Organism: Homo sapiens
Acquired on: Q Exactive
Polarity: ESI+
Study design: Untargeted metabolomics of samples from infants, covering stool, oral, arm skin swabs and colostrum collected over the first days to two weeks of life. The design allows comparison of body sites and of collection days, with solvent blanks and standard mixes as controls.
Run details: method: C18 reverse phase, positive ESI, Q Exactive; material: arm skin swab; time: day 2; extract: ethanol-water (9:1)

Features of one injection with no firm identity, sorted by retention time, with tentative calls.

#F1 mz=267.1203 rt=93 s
STRONG, above 40% of base peak | 267.1203 [C12H20NaO5+ (precursor)]
MEDIUM, 10-40% | 209.1177 [C12H17O3+ (loss of H3NaO2)]
WEAK, below 10% | 87.0441 [C4H7O2+]	95.0491 [C6H7O+]	99.0441 [C5H7O2+]	109.0650 [C7H9O+]	111.0808 [C7H11O+]	123.0805	125.0599 [C7H9O2+]	153.0544 [C8H9O3+]	167.0695 [C9H11O3+]	185.0817 [C9H13O4+ (loss of C3H7NaO)]	191.1072 [C12H15O2+ (loss of H5NaO3)]	209.0790 [C9H14NaO4+ (loss of C3H6O)]	231.1383	243.0170	249.1104 [C12H18NaO4+ (loss of H2O)]	249.1478
What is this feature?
C12H20NaO5+; most likely C12H20O5 as [M+Na]+. No structure assigned. A better scan would help confirm this.

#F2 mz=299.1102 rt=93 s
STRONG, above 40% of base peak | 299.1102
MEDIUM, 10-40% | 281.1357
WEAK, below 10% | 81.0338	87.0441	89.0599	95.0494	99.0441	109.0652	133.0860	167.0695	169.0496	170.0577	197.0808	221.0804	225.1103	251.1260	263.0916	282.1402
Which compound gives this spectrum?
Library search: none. No formula scored well. Neutral losses: C2H2O3 to 225.1103, C5H8O4 to 167.0695. By mass alone: 89.0599 C4H9O2+, 87.0441 C4H7O2+.

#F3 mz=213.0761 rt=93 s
STRONG, above 40% of base peak | 107.0493 [C7H7O+]	140.0470 [C7H8O3+•]	155.0705 [C8H11O3+ (loss of C2H2O2)]	163.0392 [C9H7O3+ (loss of CH6O2)]
MEDIUM, 10-40% | 93.0700 [C7H9+]	95.0493 [C6H7O+]	95.0856 [C7H11+]	107.0857 [C8H11+]	123.0442 [C7H7O2+ (loss of C3H6O3)]	135.0443 [C8H7O2+ (loss of C2H6O3)]	135.0805 [C9H11O+ (loss of CH2O4)]	149.0964	153.0912	167.0705 [C9H11O3+ (loss of CH2O2)]	177.0913	195.1019	213.0761 [C10H13O5+ (precursor)]
WEAK, below 10% | 195.0651 [C10H11O4+ (loss of H2O)]
What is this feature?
[M+H]+ of C10H12O5; best candidate, uncertain: Danielone, COc1cc(C(=O)CO)cc(OC)c1O.
Structure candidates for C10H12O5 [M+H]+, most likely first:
  Danielone, COc1cc(C(=O)CO)cc(OC)c1O: 0.65
  other: 0.35

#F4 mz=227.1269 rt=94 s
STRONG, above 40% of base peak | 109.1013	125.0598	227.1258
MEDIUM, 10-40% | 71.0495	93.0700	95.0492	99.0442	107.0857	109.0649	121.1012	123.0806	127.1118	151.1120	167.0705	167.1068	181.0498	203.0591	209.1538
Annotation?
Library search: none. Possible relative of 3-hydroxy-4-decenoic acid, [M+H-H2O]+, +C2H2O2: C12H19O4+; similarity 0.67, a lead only. Tentative formulas, best first: C12H19O4+, score 0.85. If right, neutral C12H18O4, [M+H]+. Assuming C12H19O4+: main product ions: 167.1068 C10H15O2+, 167.0705 C9H11O3+, 151.1120 C10H15O+, 127.1118 C8H15O+, 125.0598 C7H9O2+, 109.1013 C8H13+, 109.0649 C7H9O+, 107.0857 C8H11+, 99.0442 C5H7O2+, 95.0492 C6H7O+, 93.0700 C7H9+, 71.0495 C4H7O+. Neutral losses: C2H4O2 to 167.1068.

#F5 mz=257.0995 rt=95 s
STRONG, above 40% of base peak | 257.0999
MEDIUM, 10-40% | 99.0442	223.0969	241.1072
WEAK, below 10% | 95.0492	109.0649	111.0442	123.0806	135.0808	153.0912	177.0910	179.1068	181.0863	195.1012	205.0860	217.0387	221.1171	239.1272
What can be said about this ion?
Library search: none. No formula scored well.

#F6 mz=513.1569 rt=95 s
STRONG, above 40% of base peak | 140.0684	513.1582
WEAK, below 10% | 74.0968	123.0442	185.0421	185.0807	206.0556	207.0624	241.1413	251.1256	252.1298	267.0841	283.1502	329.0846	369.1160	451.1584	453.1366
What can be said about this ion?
C21H30NaO13+; most likely C21H30O13 as [M+Na]+. No structure assigned. Some main peaks are unassigned, so the spectrum may be mixed.

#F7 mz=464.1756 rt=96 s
STRONG, above 40% of base peak | 85.0286 [C4H5O2+]	103.0391 [C4H7O3+]	127.0391 [C6H7O3+]	145.0497 [C6H9O4+]
MEDIUM, 10-40% | 97.0284 [C5H5O2+]	99.0442 [C5H7O2+]	109.0286 [C6H5O2+]	123.0442 [C7H7O2+]	163.0390 [C9H7O3+]	163.0607 [C6H11O5+]	181.0496 [C9H9O4+]	207.0656 [C11H11O4+]	231.0656 [C13H11O4+]	247.0815 [C10H15O7+]	249.0750 [C13H13O5+]	303.0861 [C16H15O6+]
WEAK, below 10% | 151.0392 [C8H7O3+]	251.1259
Identity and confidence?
Tentatively COc1cc(OC2OC(COC(=O)CC(C)(O)CC(=O)O)C(O)C(O)C2O)ccc1O or a related isomer (C19H26O12, [M+NH4]+).
Structure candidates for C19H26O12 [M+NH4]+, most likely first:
  COc1cc(OC2OC(COC(=O)CC(C)(O)CC(=O)O)C(O)C(O)C2O)ccc1O: 0.28
  other: 0.72

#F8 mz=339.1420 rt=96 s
STRONG, above 40% of base peak | 185.0810 [C9H13O4+]	339.1418 [C15H24NaO7+ (precursor)]
MEDIUM, 10-40% | 153.0549 [C8H9O3+]	223.0551	259.0660	268.0705
WEAK, below 10% | 87.0441 [C4H7O2+]	97.0284 [C5H5O2+]	98.9754	102.0915	125.0596 [C7H9O2+]	148.0753	158.9968	167.0700 [C9H11O3+]	211.0550	217.0393	232.0603	321.1325 [C15H22NaO6+ (loss of H2O)]
What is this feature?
C15H24NaO7+; most likely C15H24O7 as [M+Na]+. No structure assigned. A better scan would help confirm this.
